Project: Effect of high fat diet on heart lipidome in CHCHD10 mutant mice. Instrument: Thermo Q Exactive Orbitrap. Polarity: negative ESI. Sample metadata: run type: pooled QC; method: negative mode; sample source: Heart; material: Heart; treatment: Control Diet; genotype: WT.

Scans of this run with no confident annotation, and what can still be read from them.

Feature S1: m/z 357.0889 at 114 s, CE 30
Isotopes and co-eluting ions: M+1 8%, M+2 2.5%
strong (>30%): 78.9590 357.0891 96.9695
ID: [M-H]- of C11H23N2O7PS, probably Phosphopantetheine, CC(C)(COP(=O)(O)O)C(O)C(=O)NCCC(=O)NCCS.
Fragment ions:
357.0891 precursor
96.9695 H2O4P- dihydrogen phosphate
78.9590 O3P- metaphosphate
Chance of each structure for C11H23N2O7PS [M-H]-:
Phosphopantetheine, CC(C)(COP(=O)(O)O)C(O)C(=O)NCCC(=O)NCCS, p=79%
none of these, p=21%

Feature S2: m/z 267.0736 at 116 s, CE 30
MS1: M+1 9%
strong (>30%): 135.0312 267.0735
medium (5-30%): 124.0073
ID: C10H11N4O5-; most likely C10H12N4O5 as [M-H]-. No structure assigned.
Fragment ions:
267.0735 precursor
135.0312 C5H3N4O-
Chance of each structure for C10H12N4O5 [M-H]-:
Inosine, O=c1nc[nH]c2c1ncn2C1OC(CO)C(O)C1O, p=11%
Allopurinol riboside, OCC1OC(n2ncc3c(O)ncnc32)C(O)C1O, p=4%
none of these, p=85%

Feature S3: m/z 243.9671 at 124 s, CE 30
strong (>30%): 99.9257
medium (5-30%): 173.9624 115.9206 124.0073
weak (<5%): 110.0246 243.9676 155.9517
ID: Reads as inorganic or metal-containing ion.

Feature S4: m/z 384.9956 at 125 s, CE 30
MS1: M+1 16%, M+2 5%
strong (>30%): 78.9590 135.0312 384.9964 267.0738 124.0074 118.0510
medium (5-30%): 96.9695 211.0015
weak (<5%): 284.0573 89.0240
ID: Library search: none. No formula scored well.

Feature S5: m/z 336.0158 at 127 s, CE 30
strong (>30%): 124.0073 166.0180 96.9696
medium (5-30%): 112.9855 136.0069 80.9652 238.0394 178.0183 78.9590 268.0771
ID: C7H15NO10PS-; most likely C7H16NO10PS as [M-H]-. No structure assigned.
Fragment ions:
238.0394 C7H12NO6S- (H3PO4 lost)
178.0183 C5H8NO4S-
166.0180 C4H8NO4S-
136.0069 C3H6NO3S-
124.0073 C2H6NO3S-
96.9696 H2O4P-
80.9652 HO3S-
78.9590 O3P-
Chance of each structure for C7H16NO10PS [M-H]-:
O=C(COP(=O)(O)O)C(O)C(O)CNCCS(=O)(=O)O (in silico), p=11%
none of these, p=89%

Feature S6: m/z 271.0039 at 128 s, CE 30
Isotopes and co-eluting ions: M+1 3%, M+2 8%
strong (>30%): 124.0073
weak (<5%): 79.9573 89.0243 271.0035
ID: Best ion formula, uncertain: C4H12N2NaO6S2-. This ion alone may not settle the call.
Fragment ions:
271.0035 precursor
124.0073 C2H6NO3S-

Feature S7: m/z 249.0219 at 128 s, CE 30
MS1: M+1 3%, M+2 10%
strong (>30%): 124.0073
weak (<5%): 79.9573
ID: Best ion formula, uncertain: C4H13N2O6S2-. A better scan would help confirm this.
Fragment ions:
124.0073 C2H6NO3S-

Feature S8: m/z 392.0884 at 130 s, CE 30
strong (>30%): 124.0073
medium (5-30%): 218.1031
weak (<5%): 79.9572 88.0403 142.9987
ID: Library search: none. Candidate ion formulas, none certain: C18H16F2N3O3S- (score 0.09, explains 84%).

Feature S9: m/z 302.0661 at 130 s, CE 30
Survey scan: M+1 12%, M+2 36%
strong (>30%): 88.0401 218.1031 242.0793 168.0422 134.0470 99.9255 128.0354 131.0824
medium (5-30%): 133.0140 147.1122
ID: [M+Cl]- of C10H13N5O4; probably Adenosine, Nc1ncnc2c1ncn2C1OC(CO)C(O)C1O or a near isomer. This ion alone may not settle the call.
Fragment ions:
168.0422 C6H6N3O3-
134.0470 C5H4N5-
131.0824 C5H11N2O2-
128.0354 C5H6NO3-
88.0401 C3H6NO2-

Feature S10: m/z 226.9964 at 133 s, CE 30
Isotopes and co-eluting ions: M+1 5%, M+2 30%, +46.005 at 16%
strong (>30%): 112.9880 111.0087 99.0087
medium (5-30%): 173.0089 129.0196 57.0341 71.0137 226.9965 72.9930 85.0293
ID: C6H8ClO7-; most likely C6H9ClO7 as [M-H]-. No structure assigned.
Fragment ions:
226.9965 precursor
173.0089 C6H5O6- (H3ClO lost)
129.0196 C5H5O4- (CH3ClO3 lost)
112.9880 C4HO4-
111.0087 C5H3O3-
99.0087 C4H3O3-
85.0293 C4H5O2-
72.9930 C2HO3-
71.0137 C3H3O2-
57.0341 C3H5O-
Chance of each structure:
O=C1OC(C(O)CO)C2(O)OC12O as [M+Cl]-, p=8%
5-[(1S)-1,2-dihydroxyethyl]-4-hydroperoxyoxolane-2,3-dione, O=C1OC(C(O)CO)C(OO)C1=O as [M+Cl]-, p=7%
5-[(1S)-1,2-dihydroxyethyl]-3,3-dihydroxyoxolane-2,4-dione, O=C1OC(C(O)CO)C(=O)C1(O)O as [M+Cl]-, p=6%
O=C(O)C(O)C(O)C(Cl)C(O)C(=O)O as [M-H]- (in silico), p=4%
none of these, p=75%

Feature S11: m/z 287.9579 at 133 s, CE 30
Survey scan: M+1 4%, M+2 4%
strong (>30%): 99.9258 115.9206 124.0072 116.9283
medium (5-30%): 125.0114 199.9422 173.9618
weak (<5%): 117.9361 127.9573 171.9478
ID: Reads as inorganic or metal-containing ion.

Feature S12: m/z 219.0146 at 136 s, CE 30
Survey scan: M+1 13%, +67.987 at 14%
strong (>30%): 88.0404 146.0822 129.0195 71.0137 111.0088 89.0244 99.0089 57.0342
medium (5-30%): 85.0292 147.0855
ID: Ion formula C7H7O8-; adduct and structure open. A better scan would help confirm this.
Fragment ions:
129.0195 C5H5O4- (C2H2O4 lost)
111.0088 C5H3O3-
99.0089 C4H3O3-
89.0244 C3H5O3-
85.0292 C4H5O2-
71.0137 C3H3O2-
57.0342 C3H5O-

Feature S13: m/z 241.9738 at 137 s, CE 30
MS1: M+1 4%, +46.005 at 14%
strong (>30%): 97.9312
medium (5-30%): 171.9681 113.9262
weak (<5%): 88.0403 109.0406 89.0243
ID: Reads as inorganic or metal-containing ion.

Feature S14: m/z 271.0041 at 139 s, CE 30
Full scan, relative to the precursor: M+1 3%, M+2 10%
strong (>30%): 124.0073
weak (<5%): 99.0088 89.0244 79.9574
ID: Best ion formula, uncertain: C4H12N2NaO6S2-. This ion alone may not settle the call.
Fragment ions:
124.0073 C2H6NO3S-

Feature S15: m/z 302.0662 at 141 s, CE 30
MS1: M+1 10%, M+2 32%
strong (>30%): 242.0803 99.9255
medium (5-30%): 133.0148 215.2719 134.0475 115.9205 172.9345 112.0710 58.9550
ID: Best ion formula, uncertain: C10H13ClN5O4-. Some main peaks are unassigned, so the spectrum may be mixed.
